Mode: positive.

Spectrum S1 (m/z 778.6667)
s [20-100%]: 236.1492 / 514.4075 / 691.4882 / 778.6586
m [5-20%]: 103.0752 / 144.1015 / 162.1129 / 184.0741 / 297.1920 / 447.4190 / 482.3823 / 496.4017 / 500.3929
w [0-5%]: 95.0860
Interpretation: Low-mass fragments fit 162.1129 C7H16NO3+, 95.0860 C7H11+. No confident formula. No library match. Elutes at 10.2 min.

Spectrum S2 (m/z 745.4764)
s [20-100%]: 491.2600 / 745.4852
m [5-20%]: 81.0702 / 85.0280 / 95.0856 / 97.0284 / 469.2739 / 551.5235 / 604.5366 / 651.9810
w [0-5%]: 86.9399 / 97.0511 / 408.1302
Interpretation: Low-mass fragments fit 97.0284 C5H5O2+, 95.0856 C7H11+, 85.0280 C4H5O2+, 81.0702 C6H9+. No confident formula. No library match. Elutes at 9.6 min.

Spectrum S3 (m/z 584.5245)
s [20-100%]: 81.0700 [C6H9+] / 83.0856 [C6H11+] / 95.0855 [C7H11+] / 109.1011 [C8H13+] / 121.0860 [C5H13O3+] / 135.1167 [C10H15+] / 411.3982 / 429.4086 / 447.4192
m [5-20%]: 89.0598 / 97.1011 [C7H13+] / 103.0752 [C5H11O2+] / 121.1007 [C9H13+] / 123.1165 [C9H15+]
Interpretation: C35H70NO5+; most likely C35H66O5 as [M+NH4]+. No structure assigned. (p = 0.77). Elutes at 10.7 min.

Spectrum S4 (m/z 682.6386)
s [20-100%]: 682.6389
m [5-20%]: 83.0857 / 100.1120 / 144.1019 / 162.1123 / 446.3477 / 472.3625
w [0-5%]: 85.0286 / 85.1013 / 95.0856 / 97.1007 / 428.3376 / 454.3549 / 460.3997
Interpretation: Low-mass fragments fit 144.1019 C7H14NO2+, 100.1120 C6H14N+, 97.1007 C7H13+, 95.0856 C7H11+, 85.1013 C6H13+, 85.0286 C4H5O2+, 83.0857 C6H11+. No confident formula. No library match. Elutes at 10.9 min.

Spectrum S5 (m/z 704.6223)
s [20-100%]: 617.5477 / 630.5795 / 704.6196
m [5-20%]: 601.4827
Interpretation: Tentative formulas, best first: C44H82NO5+ 0.16. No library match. Elutes at 10.9 min.

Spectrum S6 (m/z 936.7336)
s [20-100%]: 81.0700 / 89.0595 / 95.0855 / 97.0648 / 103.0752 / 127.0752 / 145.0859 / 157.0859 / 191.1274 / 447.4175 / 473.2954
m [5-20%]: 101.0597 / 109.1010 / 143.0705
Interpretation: Low-mass fragments fit 157.0859 C8H13O3+, 145.0859 C7H13O3+, 143.0705 C7H11O3+, 109.1010 C8H13+, 101.0597 C5H9O2+, 97.0648 C6H9O+, 95.0855 C7H11+, 89.0595 C4H9O2+, 81.0700 C6H9+. No confident formula. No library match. Elutes at 10.9 min.

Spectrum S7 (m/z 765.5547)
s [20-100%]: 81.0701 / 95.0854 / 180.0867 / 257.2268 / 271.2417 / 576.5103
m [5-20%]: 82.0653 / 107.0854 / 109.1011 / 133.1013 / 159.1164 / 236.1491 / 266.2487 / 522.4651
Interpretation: Low-mass fragments fit 159.1164 C12H15+, 133.1013 C10H13+, 109.1011 C8H13+, 107.0854 C8H11+, 95.0854 C7H11+, 82.0653 C5H8N+, 81.0701 C6H9+. No confident formula. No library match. Elutes at 9.5 min.

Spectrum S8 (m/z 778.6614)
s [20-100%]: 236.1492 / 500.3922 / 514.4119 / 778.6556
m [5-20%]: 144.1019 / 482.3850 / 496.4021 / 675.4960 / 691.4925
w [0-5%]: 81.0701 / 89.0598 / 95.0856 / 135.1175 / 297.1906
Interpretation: Low-mass fragments fit 144.1019 C7H14NO2+, 89.0598 C4H9O2+, 81.0701 C6H9+. No confident formula. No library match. Elutes at 10.3 min.

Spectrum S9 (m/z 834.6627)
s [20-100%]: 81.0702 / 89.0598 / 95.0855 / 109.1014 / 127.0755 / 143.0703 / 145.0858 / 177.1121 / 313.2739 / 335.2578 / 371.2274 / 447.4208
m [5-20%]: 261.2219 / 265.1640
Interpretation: Low-mass fragments fit 143.0703 C7H11O3+, 127.0755 C7H11O2+, 109.1014 C8H13+, 95.0855 C7H11+, 89.0598 C4H9O2+, 81.0702 C6H9+. No confident formula. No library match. Elutes at 10.4 min.

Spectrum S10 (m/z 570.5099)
s [20-100%]: 81.0700 [C6H9+] / 83.0856 [C6H11+] / 95.0855 [C7H11+] / 97.1012 [C7H13+] / 109.1011 [C8H13+] / 121.1011 [C9H13+] / 123.1170 [C9H15+] / 135.1166 [C10H15+] / 411.3979 / 429.4085 / 447.4194
m [5-20%]: 93.0699 [C7H9+] / 107.0854 [C8H11+] / 149.1326 [C11H17+]
Interpretation: Tentative composition C34H68NO5+. Another ion of the same compound would help confirm this. (p = 0.71). Elutes at 10.1 min.

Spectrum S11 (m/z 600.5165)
s [20-100%]: 143.0701 [C7H11O3+] / 319.2238
m [5-20%]: 80.0748 / 81.0702 [C6H9+] / 90.9645 / 95.0855 [C7H11+] / 111.1164 [C8H15+] / 145.0583 / 175.0969 [C8H15O4+] / 183.9686 / 193.1069 [C8H17O5+] / 310.3487
Interpretation: Tentative composition C35H70NO6+. This scan alone may not settle the call. (p = 0.59). Elutes at 10.8 min.

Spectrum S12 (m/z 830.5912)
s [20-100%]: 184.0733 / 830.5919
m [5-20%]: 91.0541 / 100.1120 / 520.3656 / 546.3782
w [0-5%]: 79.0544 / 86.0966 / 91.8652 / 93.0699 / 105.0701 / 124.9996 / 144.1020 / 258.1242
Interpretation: Low-mass fragments fit 144.1020 C7H14NO2+, 105.0701 C8H9+, 100.1120 C6H14N+, 93.0699 C7H9+, 91.0541 C7H7+, 86.0966 C5H12N+, 79.0544 C6H7+. No confident formula. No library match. Elutes at 9.6 min.

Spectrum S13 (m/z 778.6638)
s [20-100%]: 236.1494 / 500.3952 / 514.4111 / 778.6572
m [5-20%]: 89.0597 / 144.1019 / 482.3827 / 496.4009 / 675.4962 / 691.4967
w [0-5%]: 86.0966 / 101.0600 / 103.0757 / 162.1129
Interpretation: Low-mass fragments fit 144.1019 C7H14NO2+, 89.0597 C4H9O2+. No confident formula. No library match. Elutes at 10.3 min.

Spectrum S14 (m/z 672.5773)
s [20-100%]: 81.0700 [C6H9+] / 89.0597 / 95.0855 [C7H11+] / 103.0754 [C5H11O2+] / 109.1012 [C8H13+] / 209.1385 [C9H21O5+] / 447.4195
m [5-20%]: 97.1010 [C7H13+] / 121.0861 [C5H13O3+] / 123.1168 [C9H15+] / 135.1168 [C10H15+] / 145.0856 [C7H13O3+] / 177.1124 / 429.4084
Interpretation: Tentative composition C39H78NO7+. Elutes at 10.9 min.

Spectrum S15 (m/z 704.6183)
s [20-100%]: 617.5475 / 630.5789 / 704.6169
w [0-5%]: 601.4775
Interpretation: Tentative formulas, best first: C44H82NO5+ 0.79. If right, neutral C44H78O5, [M+NH4]+. Assuming C44H82NO5+: peaks explained: 630.5789 C41H76NO3+, 617.5475 C40H73O4+. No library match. Elutes at 10.9 min.

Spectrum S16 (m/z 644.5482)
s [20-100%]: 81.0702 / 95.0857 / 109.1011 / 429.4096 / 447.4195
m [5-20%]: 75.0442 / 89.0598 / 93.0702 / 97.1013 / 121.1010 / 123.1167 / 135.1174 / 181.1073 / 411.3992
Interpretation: Low-mass fragments fit 135.1174 C10H15+, 123.1167 C9H15+, 121.1010 C9H13+, 109.1011 C8H13+, 97.1013 C7H13+, 95.0857 C7H11+, 93.0702 C7H9+, 89.0598 C4H9O2+, 81.0702 C6H9+, 75.0442 C3H7O2+. No confident formula. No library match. Elutes at 9.6 min.

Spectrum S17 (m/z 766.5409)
s [20-100%]: 81.0701 [C6H9+] / 307.2273 [C19H31O3+] / 337.2739 [C21H37O3+]
m [5-20%]: 83.0857 [C6H11+] / 93.0700 [C7H9+] / 95.0855 [C7H11+] / 107.0856 [C8H11+] / 109.1011 [C8H13+] / 121.1012 [C9H13+] / 135.1168 [C10H15+] / 164.0082 / 215.1791 [C16H23+] / 233.1902 [C16H25O+] / 236.1495 [C10H22NO5+]
Interpretation: C43H77NO8P+; most likely C43H76NO8P as [M+H]+. No structure assigned. This scan alone may not settle the call. (p = 0.72). Elutes at 9.8 min.

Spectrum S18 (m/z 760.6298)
s [20-100%]: 89.0597 / 95.0854 [C7H11+] / 103.0753 [C5H11O2+] / 145.0856 [C7H13O3+] / 177.1118 / 297.1906 [C13H29O7+] / 447.4196
m [5-20%]: 81.0701 [C6H9+] / 85.0648 [C5H9O+] / 101.0595 [C5H9O2+] / 109.1012 [C8H13+] / 159.1017 [C8H15O3+] / 191.1276 [C9H19O4+] / 429.4091
Interpretation: Tentative composition C43H86NO9+. (p = 0.63). Elutes at 10.7 min.

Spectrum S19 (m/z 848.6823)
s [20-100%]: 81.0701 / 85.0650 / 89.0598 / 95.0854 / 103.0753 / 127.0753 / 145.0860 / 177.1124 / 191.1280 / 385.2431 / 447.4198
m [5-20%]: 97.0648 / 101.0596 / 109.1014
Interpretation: Low-mass fragments fit 145.0860 C7H13O3+, 127.0753 C7H11O2+, 109.1014 C8H13+, 103.0753 C5H11O2+, 101.0596 C5H9O2+, 97.0648 C6H9O+, 95.0854 C7H11+, 89.0598 C4H9O2+, 85.0650 C5H9O+, 81.0701 C6H9+. No confident formula. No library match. Elutes at 10.9 min.

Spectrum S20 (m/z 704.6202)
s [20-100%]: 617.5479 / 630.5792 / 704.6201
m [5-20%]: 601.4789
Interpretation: Tentative formulas, best first: C44H82NO5+ 0.73. Assuming C44H82NO5+: main product ions: 630.5792 C41H76NO3+, 617.5479 C40H73O4+. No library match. Elutes at 11.0 min.

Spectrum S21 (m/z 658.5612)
s [20-100%]: 81.0700 [C6H9+] / 89.0597 / 95.0856 [C7H11+] / 97.1012 [C7H13+] / 109.1011 [C8H13+] / 145.0855 [C7H13O3+] / 177.1120 / 195.1226 [C8H19O5+] / 429.4102 / 447.4190
m [5-20%]: 83.0857 [C6H11+] / 135.1165 [C10H15+] / 149.1327 [C11H17+] / 411.3973
Interpretation: C38H76NO7+; most likely C38H72O7 as [M+NH4]+. No structure assigned. (p = 0.74). Elutes at 10.3 min.

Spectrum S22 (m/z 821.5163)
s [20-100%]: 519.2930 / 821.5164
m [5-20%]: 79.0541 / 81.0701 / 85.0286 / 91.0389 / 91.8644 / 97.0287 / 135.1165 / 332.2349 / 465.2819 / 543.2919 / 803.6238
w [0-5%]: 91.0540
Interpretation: Low-mass fragments fit 135.1165 C10H15+, 97.0287 C5H5O2+, 91.0540 C7H7+, 91.0389 C3H7O3+, 85.0286 C4H5O2+, 81.0701 C6H9+, 79.0541 C6H7+. No confident formula. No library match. Elutes at 9.6 min.

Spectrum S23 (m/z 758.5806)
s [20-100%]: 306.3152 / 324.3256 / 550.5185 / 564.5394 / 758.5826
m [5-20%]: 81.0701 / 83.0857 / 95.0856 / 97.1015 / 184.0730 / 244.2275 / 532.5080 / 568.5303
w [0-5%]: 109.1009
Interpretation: Low-mass fragments fit 97.1015 C7H13+, 95.0856 C7H11+, 83.0857 C6H11+, 81.0701 C6H9+. Tentative formulas, best first: C41H81N3O7P+ 0.14. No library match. Elutes at 9.8 min.

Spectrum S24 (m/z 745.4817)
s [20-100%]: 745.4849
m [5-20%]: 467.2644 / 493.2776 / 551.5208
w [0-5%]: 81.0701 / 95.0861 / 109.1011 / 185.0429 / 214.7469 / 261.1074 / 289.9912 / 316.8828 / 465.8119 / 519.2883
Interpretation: Low-mass fragments fit 109.1011 C8H13+, 95.0861 C7H11+, 81.0701 C6H9+. No confident formula. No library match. Elutes at 9.4 min.

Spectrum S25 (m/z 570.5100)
s [20-100%]: 81.0700 [C6H9+] / 83.0857 [C6H11+] / 95.0856 [C7H11+] / 109.1012 [C8H13+] / 123.1168 [C9H15+] / 429.4092 / 447.4194
m [5-20%]: 93.0699 [C7H9+] / 97.1012 [C7H13+] / 107.0858 [C8H11+] / 121.1011 [C9H13+] / 135.1169 [C10H15+] / 149.1324 [C11H17+] / 411.3965
Interpretation: Tentative composition C34H68NO5+. Another ion of the same compound would help confirm this. (p = 0.60). Elutes at 10.3 min.

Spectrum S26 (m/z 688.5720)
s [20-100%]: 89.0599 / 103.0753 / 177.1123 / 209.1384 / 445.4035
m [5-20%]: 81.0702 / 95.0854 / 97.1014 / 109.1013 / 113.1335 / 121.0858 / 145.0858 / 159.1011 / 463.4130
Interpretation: Low-mass fragments fit 145.0858 C7H13O3+, 121.0858 C5H13O3+, 109.1013 C8H13+, 103.0753 C5H11O2+, 97.1014 C7H13+, 95.0854 C7H11+, 89.0599 C4H9O2+, 81.0702 C6H9+. No confident formula. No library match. Elutes at 10.7 min.

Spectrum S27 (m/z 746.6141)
s [20-100%]: 89.0597 / 145.0858 [C7H13O3+] / 177.1121 / 283.1751 [C12H27O7+]
m [5-20%]: 81.0703 [C6H9+] / 95.0857 [C7H11+] / 97.1012 [C7H13+] / 109.1011 [C8H13+] / 143.0704 [C7H11O3+] / 251.1493 [C11H23O6+] / 429.4091 / 447.4193
w [0-5%]: 113.0596 [C6H9O2+] / 163.0971 [C7H15O4+]
Interpretation: Tentative composition C42H84NO9+. (p = 0.63). Elutes at 10.4 min.

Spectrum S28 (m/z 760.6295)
s [20-100%]: 81.0701 [C6H9+] / 89.0597 / 95.0856 [C7H11+] / 103.0754 [C5H11O2+] / 145.0860 [C7H13O3+] / 177.1118 / 191.1287 [C9H19O4+] / 297.1907 [C13H29O7+] / 447.4184
m [5-20%]: 101.0597 [C5H9O2+] / 109.1010 [C8H13+] / 135.1168 [C10H15+] / 159.1013 [C8H15O3+] / 299.0622
Interpretation: Tentative composition C43H86NO9+. (p = 0.63). Elutes at 10.9 min.

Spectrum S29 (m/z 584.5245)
s [20-100%]: 81.0701 [C6H9+] / 95.0856 [C7H11+] / 109.1012 [C8H13+] / 429.4088 / 447.4195
m [5-20%]: 83.0857 [C6H11+] / 97.1012 [C7H13+] / 107.0855 [C8H11+] / 121.0861 [C5H13O3+] / 121.1010 [C9H13+] / 123.1167 [C9H15+] / 135.1168 [C10H15+] / 149.1324 [C11H17+] / 411.3990
Interpretation: C35H70NO5+; most likely C35H66O5 as [M+NH4]+. No structure assigned. (p = 0.78). Elutes at 10.9 min.

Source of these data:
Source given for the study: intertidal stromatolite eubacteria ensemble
Instrument: Q Exactive
Preparation in this study: Dried or wet substrate cores extracted with 100% methanol; reverse-phase C18 LC-MS/MS on Q Exactive, positive ESI.
Run details: time: day 1; core depth: bottom; extract: methanol (100%); setting: Middle of pool; material: stromatolite substrate core; method: C18 reverse phase, positive ESI, Q Exactive
Dataset: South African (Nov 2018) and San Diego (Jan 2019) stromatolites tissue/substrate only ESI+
